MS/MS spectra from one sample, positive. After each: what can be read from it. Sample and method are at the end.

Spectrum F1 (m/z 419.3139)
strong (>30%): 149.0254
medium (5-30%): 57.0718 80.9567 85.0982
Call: C26H43O4+; most likely C26H42O4 as [M+H]+. No structure assigned. Much of the strong signal is not assigned to this ion. Retention time: 28.4 min.

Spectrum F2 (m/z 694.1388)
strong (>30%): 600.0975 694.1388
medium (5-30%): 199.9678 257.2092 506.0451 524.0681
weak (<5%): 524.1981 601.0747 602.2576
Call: [M+H]+ of C36H30N3O6P3; best candidate, uncertain: c1ccc(OP2(Oc3ccccc3)=NP(Oc3ccccc3)(Oc3ccccc3)=NP(Oc3ccccc3)(Oc3ccccc3)=N2)cc1. This scan alone may not settle the call. Retention time: 27.9 min.
Structure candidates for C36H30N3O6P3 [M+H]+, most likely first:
- c1ccc(OP2(Oc3ccccc3)=NP(Oc3ccccc3)(Oc3ccccc3)=NP(Oc3ccccc3)(Oc3ccccc3)=N2)cc1: 0.55
- other: 0.45
Peak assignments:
- 600.0975 = C30H25N3O5P3+
- 694.1388 = C36H31N3O6P3+ precursor

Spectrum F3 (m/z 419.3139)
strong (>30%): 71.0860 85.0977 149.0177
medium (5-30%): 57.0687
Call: Tentative composition C26H43O4+. This scan alone may not settle the call. Much of the strong signal is not assigned to this ion. Retention time: 28.1 min.

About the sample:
Acquired on: 6530A Q-TOF LC/MS
Preparation in this study: Standards analysed by LC-MS/MS on an Agilent 6530A Q-TOF with collision energies of 10, 20 and 30 eV.
Sample: run type: standard
Dataset: Schizokinen and its analogues - MS2 - molecular networking
